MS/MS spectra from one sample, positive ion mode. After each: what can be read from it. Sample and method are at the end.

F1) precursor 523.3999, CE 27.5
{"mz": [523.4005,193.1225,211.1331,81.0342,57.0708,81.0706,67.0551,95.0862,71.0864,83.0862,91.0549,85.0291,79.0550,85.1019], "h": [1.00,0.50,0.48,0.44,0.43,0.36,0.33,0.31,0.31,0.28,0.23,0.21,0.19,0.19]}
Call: Ion formula probably C31H55O6+.
Fragment ions: 57.0708: C4H9+; 67.0551: C5H7+; 71.0864: C5H11+; 79.0550: C6H7+; 81.0342: C5H5O+; 81.0706: C6H9+; 83.0862: C6H11+; 85.0291: C4H5O2+; 85.1019: C6H13+; 91.0549: C7H7+; 95.0862: C7H11+; 193.1225: C12H17O2+; 211.1331: C12H19O3+; 523.4005: C31H55O6+ (precursor)

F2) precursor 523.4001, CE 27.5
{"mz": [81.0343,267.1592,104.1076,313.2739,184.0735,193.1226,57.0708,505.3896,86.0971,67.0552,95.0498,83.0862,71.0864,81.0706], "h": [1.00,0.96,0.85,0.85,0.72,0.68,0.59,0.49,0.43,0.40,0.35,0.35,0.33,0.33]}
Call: Precursor loses H2O to 505.3896. By mass alone: 104.1076 C5H14NO+, 95.0498 C6H7O+.

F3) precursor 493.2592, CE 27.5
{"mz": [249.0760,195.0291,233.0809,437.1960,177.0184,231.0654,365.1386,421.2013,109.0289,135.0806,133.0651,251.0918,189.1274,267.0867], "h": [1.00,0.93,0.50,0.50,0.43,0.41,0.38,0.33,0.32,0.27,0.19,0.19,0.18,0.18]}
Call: Likely formula C30H36O6 ([M+H]+, ion C30H37O6+).
Fragment ions: 109.0289: C6H5O2+; 133.0651: C9H9O+; 135.0806: C9H11O+; 177.0184: C9H5O4+; 189.1274: C13H17O+; 195.0291: C9H7O5+; 231.0654: C13H11O4+; 233.0809: C13H13O4+; 249.0760: C13H13O5+; 251.0918: C13H15O5+; 267.0867: C13H15O6+; 365.1386: C22H21O5+; 421.2013: C26H29O5+ (C4H8O lost); 437.1960: C26H29O6+ (C4H8 lost)

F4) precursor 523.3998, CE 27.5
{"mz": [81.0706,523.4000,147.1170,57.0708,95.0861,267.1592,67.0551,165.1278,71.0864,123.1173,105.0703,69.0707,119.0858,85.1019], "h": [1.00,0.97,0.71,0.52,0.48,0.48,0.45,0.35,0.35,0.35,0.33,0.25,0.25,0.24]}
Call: By mass alone: 165.1278 C11H17O+, 147.1170 C11H15+, 123.1173 C9H15+, 119.0858 C9H11+, 105.0703 C8H9+, 95.0861 C7H11+.

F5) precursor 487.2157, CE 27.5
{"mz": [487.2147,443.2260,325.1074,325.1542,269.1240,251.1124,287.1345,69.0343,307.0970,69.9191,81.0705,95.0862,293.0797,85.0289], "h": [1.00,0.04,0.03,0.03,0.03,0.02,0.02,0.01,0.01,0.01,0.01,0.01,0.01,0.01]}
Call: Precursor loses CO2 to 443.2260. By mass alone: 95.0862 C7H11+, 85.0289 C4H5O2+, 81.0705 C6H9+.

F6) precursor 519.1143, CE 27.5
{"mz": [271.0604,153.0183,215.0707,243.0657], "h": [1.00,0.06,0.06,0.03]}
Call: Likely O=C(O)CC(=O)OCC1OC(Oc2cc(O)c3c(=O)cc(-c4ccc(O)cc4)oc3c2)C(O)C(O)C1O or a close isomer (C24H22O13, [M+H]+).
Fragment ions: 153.0183: C7H5O4+; 215.0707: C13H11O3+; 271.0604: C15H11O5+

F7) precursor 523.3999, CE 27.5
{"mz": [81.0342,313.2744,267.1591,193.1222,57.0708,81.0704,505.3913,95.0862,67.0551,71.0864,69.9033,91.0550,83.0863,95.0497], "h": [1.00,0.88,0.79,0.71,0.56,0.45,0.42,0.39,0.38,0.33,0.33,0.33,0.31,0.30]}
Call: Likely formula C31H54O6 ([M+H]+, ion C31H55O6+).
Fragment ions: 57.0708: C4H9+; 67.0551: C5H7+; 71.0864: C5H11+; 81.0342: C5H5O+; 81.0704: C6H9+; 83.0863: C6H11+; 91.0550: C7H7+; 95.0497: C6H7O+; 95.0862: C7H11+; 193.1222: C12H17O2+; 267.1591: C15H23O4+; 313.2744: C19H37O3+

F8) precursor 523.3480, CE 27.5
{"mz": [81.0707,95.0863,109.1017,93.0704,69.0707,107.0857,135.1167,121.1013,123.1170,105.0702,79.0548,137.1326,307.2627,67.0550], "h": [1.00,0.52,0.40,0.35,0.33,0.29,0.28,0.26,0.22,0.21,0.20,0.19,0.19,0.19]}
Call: By mass alone: 137.1326 C10H17+, 135.1167 C10H15+, 123.1170 C9H15+, 121.1013 C9H13+, 109.1017 C8H13+, 107.0857 C8H11+, 105.0702 C8H9+, 93.0704 C7H9+, 79.0548 C6H7+.

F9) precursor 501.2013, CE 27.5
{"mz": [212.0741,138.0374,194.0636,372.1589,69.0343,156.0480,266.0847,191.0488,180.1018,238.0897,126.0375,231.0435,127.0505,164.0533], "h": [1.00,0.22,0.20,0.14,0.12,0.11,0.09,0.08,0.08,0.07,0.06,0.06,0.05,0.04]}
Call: Precursor loses C5H7NO3 to 372.1589. By mass alone: 127.0505 C5H7N2O2+.

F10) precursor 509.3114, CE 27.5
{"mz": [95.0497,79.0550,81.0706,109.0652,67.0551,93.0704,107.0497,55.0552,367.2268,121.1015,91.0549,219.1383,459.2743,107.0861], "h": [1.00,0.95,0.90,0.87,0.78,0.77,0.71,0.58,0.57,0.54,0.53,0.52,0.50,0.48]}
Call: Ion formula probably C28H45O8+.
Fragment ions: 55.0552: C4H7+; 67.0551: C5H7+; 79.0550: C6H7+; 81.0706: C6H9+; 91.0549: C7H7+; 93.0704: C7H9+; 95.0497: C6H7O+; 107.0497: C7H7O+; 107.0861: C8H11+; 109.0652: C7H9O+; 121.1015: C9H13+; 219.1383: C14H19O2+; 459.2743: C27H39O6+ (CH6O2 lost)

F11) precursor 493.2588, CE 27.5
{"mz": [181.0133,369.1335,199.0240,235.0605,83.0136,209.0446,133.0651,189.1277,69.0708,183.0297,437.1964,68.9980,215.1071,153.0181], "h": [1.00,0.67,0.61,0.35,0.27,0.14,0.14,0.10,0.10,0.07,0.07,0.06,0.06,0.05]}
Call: Likely formula C30H36O6 ([M+H]+, ion C30H37O6+).
Fragment ions: 68.9980: C3HO2+; 69.0708: C5H9+; 83.0136: C4H3O2+; 133.0651: C9H9O+; 153.0181: C7H5O4+; 181.0133: C8H5O5+; 183.0297: C8H7O5+; 189.1277: C13H17O+; 199.0240: C8H7O6+; 209.0446: C10H9O5+; 215.1071: C14H15O2+; 235.0605: C12H11O5+; 369.1335: C21H21O6+; 437.1964: C26H29O6+ (C4H8 lost)

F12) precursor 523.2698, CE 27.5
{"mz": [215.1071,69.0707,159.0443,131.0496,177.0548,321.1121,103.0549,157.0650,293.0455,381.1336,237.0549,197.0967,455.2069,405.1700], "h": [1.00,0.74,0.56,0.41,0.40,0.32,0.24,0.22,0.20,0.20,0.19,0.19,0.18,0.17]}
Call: Likely formula C31H38O7 ([M+H]+, ion C31H39O7+).
Fragment ions: 69.0707: C5H9+; 103.0549: C8H7+; 131.0496: C9H7O+; 157.0650: C11H9O+; 159.0443: C10H7O2+; 177.0548: C10H9O3+; 197.0967: C14H13O+; 215.1071: C14H15O2+; 237.0549: C15H9O3+; 293.0455: C17H9O5+; 321.1121: C20H17O4+; 381.1336: C22H21O6+; 405.1700: C25H25O5+; 455.2069: C26H31O7+ (C5H8 lost)

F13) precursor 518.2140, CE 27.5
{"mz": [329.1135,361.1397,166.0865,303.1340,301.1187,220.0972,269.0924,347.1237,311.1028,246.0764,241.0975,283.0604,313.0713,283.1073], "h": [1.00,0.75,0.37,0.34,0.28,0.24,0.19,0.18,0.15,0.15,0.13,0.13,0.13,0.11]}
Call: By mass alone: 166.0865 C9H12NO2+. Tentative formulas, best first: C25H32N3O9+ (96% of fragment height).

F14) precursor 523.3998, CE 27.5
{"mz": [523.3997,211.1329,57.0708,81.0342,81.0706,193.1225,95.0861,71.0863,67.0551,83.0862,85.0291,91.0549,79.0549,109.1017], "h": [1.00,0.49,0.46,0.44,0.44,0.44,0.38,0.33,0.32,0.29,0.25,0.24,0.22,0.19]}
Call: Ion formula probably C31H55O6+.
Fragment ions: 57.0708: C4H9+; 67.0551: C5H7+; 71.0863: C5H11+; 79.0549: C6H7+; 81.0342: C5H5O+; 81.0706: C6H9+; 83.0862: C6H11+; 85.0291: C4H5O2+; 91.0549: C7H7+; 95.0861: C7H11+; 109.1017: C8H13+; 193.1225: C12H17O2+; 211.1329: C12H19O3+; 523.3997: C31H55O6+ (precursor)

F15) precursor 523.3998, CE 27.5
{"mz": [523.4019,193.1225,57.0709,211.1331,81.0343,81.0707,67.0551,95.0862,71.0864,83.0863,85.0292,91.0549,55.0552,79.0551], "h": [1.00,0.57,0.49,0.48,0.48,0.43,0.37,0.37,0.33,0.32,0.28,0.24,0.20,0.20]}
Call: Ion formula probably C31H55O6+.
Fragment ions: 55.0552: C4H7+; 57.0709: C4H9+; 67.0551: C5H7+; 71.0864: C5H11+; 79.0551: C6H7+; 81.0343: C5H5O+; 81.0707: C6H9+; 83.0863: C6H11+; 85.0292: C4H5O2+; 91.0549: C7H7+; 95.0862: C7H11+; 193.1225: C12H17O2+; 211.1331: C12H19O3+; 523.4019: C31H55O6+ (precursor)

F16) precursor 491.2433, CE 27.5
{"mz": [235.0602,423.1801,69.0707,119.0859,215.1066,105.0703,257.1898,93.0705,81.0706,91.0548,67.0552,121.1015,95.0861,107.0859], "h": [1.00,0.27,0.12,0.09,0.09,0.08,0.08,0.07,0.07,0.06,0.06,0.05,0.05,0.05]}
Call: Precursor loses C5H8 to 423.1801. Tentative formulas, best first: C30H35O6+ (82% of fragment height). If C30H35O6+: fragments: 423.1801 C25H27O6+, 257.1898 C18H25O+, 235.0602 C12H11O5+, 215.1066 C14H15O2+, 121.1015 C9H13+, 119.0859 C9H11+, 107.0859 C8H11+, 105.0703 C8H9+, 95.0861 C7H11+, 93.0705 C7H9+, 91.0548 C7H7+, 81.0706 C6H9+, 69.0707 C5H9+, 67.0552 C5H7+.

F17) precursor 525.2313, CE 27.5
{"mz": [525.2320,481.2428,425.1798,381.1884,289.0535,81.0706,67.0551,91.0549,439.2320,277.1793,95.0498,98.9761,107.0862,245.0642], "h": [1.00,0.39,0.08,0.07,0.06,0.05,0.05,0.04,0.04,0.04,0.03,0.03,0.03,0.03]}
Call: Ion formula probably C24H38NaO11+.
Fragment ions: 67.0551: C5H7+; 81.0706: C6H9+; 91.0549: C7H7+; 95.0498: C6H7O+; 107.0862: C8H11+; 245.0642: C8H14NaO7+; 277.1793: C17H25O3+; 289.0535: C9H14NaO9+; 381.1884: C18H30NaO7+; 425.1798: C19H30NaO9+; 439.2320: C21H36NaO8+ (C3H2O3 lost); 481.2428: C23H38NaO9+ (CO2 lost); 525.2320: C24H38NaO11+ (precursor)

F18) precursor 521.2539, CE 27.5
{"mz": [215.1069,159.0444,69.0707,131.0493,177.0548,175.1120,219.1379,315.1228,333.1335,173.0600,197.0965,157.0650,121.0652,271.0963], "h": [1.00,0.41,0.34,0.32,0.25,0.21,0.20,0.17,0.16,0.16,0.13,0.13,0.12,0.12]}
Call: By mass alone: 121.0652 C8H9O+.

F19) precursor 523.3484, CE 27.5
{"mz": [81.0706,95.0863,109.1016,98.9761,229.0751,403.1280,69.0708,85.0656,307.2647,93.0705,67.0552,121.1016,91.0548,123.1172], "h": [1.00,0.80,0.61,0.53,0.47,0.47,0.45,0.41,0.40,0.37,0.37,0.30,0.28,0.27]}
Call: By mass alone: 123.1172 C9H15+, 121.1016 C9H13+, 109.1016 C8H13+, 91.0548 C7H7+.

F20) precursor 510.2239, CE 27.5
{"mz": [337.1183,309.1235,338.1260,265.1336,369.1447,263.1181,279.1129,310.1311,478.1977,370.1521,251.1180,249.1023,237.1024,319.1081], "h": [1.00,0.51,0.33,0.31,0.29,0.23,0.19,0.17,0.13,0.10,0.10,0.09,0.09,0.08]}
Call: Ion formula probably C27H32N3O7+.
Fragment ions: 237.1024: C15H13N2O+; 249.1023: C16H13N2O+; 251.1180: C16H15N2O+; 263.1181: C17H15N2O+; 265.1336: C17H17N2O+; 279.1129: C17H15N2O2+; 309.1235: C18H17N2O3+; 310.1311: C18H18N2O3+•; 319.1081: C19H15N2O3+; 337.1183: C19H17N2O4+; 338.1260: C19H18N2O4+•; 369.1447: C20H21N2O5+; 478.1977: C26H28N3O6+ (CH4O lost)

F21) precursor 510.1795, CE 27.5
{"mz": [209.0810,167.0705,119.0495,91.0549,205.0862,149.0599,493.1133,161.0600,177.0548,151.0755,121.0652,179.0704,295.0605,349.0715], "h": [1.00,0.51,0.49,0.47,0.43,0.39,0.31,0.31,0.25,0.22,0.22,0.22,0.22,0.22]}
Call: Likely formula C24H31NO9S ([M+H]+, ion C24H32NO9S+).
Possible structures for C24H31NO9S [M+H]+ (probability): COc1cc(C=CCO)ccc1OC(CO)C(SCC(N)C(=O)O)c1cc(OC)c(O)c(OC)c1 (in silico), p=11%; COc1cc(C(SCC(N)C(=O)O)C(CO)Oc2c(OC)cc(C=CCO)cc2OC)ccc1O (in silico), p=4%; none of these, p=85%
Fragment ions: 91.0549: C7H7+; 119.0495: C8H7O+; 121.0652: C8H9O+; 149.0599: C9H9O2+; 151.0755: C9H11O2+; 161.0600: C10H9O2+; 167.0705: C9H11O3+; 177.0548: C10H9O3+; 179.0704: C10H11O3+; 205.0862: C12H13O3+; 209.0810: C11H13O4+

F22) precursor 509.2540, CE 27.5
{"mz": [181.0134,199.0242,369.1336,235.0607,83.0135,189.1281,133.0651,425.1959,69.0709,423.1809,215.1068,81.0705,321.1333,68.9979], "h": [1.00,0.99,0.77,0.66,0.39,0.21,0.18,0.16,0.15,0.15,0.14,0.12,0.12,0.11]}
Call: Ion formula probably C30H37O7+.
Fragment ions: 68.9979: C3HO2+; 69.0709: C5H9+; 81.0705: C6H9+; 83.0135: C4H3O2+; 133.0651: C9H9O+; 181.0134: C8H5O5+; 189.1281: C13H17O+; 199.0242: C8H7O6+; 215.1068: C14H15O2+; 235.0607: C12H11O5+; 321.1333: C17H21O6+; 369.1336: C21H21O6+; 423.1809: C25H27O6+ (C5H10O lost); 425.1959: C25H29O6+ (C5H8O lost)

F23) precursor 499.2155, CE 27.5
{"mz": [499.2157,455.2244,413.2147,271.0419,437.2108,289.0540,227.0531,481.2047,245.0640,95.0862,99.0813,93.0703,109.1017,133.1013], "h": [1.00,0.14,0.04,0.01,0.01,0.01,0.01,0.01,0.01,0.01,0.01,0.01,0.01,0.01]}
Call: Likely formula C22H36O11 ([M+Na]+, ion C22H36NaO11+).

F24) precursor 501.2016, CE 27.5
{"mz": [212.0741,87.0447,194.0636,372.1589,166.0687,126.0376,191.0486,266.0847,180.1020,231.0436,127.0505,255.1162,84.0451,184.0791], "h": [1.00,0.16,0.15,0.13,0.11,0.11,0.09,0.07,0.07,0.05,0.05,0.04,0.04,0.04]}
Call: Precursor loses C5H7NO3 to 372.1589. Tentative formulas, best first: C21H33N4O8S+ (89% of fragment height).

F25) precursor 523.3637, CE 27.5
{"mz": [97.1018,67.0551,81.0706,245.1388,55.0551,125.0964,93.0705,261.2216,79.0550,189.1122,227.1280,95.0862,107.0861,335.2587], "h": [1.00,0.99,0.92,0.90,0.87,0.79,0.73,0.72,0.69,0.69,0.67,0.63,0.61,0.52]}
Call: Ion formula probably C30H51O7+.
Fragment ions: 55.0551: C4H7+; 67.0551: C5H7+; 79.0550: C6H7+; 81.0706: C6H9+; 93.0705: C7H9+; 95.0862: C7H11+; 97.1018: C7H13+; 107.0861: C8H11+; 125.0964: C8H13O+; 189.1122: C9H17O4+; 227.1280: C12H19O4+; 245.1388: C12H21O5+; 261.2216: C18H29O+; 335.2587: C21H35O3+

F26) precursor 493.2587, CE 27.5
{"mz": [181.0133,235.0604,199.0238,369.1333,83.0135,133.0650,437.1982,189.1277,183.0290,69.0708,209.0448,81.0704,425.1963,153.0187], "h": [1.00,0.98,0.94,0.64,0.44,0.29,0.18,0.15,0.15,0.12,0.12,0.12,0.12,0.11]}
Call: Likely formula C30H36O6 ([M+H]+, ion C30H37O6+).
Fragment ions: 69.0708: C5H9+; 81.0704: C6H9+; 83.0135: C4H3O2+; 133.0650: C9H9O+; 153.0187: C7H5O4+; 181.0133: C8H5O5+; 183.0290: C8H7O5+; 189.1277: C13H17O+; 199.0238: C8H7O6+; 209.0448: C10H9O5+; 235.0604: C12H11O5+; 369.1333: C21H21O6+; 425.1963: C25H29O6+ (C5H8 lost)

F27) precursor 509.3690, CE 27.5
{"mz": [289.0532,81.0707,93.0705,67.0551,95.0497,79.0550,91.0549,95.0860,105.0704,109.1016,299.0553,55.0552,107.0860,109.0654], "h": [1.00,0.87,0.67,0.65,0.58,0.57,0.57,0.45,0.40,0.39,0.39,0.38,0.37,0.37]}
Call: By mass alone: 109.1016 C8H13+, 109.0654 C7H9O+, 107.0860 C8H11+, 105.0704 C8H9+, 95.0860 C7H11+, 95.0497 C6H7O+.

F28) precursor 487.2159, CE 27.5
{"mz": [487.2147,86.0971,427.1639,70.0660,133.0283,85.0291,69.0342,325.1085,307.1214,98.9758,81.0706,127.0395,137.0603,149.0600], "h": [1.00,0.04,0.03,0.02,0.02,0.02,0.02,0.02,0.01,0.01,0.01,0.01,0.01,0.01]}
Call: By mass alone: 137.0603 C8H9O2+, 127.0395 C6H7O3+.

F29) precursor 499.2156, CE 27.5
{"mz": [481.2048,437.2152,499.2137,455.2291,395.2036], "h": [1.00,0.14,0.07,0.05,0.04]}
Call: Likely formula C22H36O11 ([M+Na]+, ion C22H36NaO11+).
Fragment ions: 395.2036: C19H32NaO7+; 437.2152: C21H34NaO8+ (CH2O3 lost); 481.2048: C22H34NaO10+ (H2O lost); 499.2137: C22H36NaO11+ (precursor)

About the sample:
Study organism: Rhynchosia volubilis
Acquired on: Q Exactive
Project: Reference metabolome of Rhynchosia volubilis, several tissues, redundant spectra removed
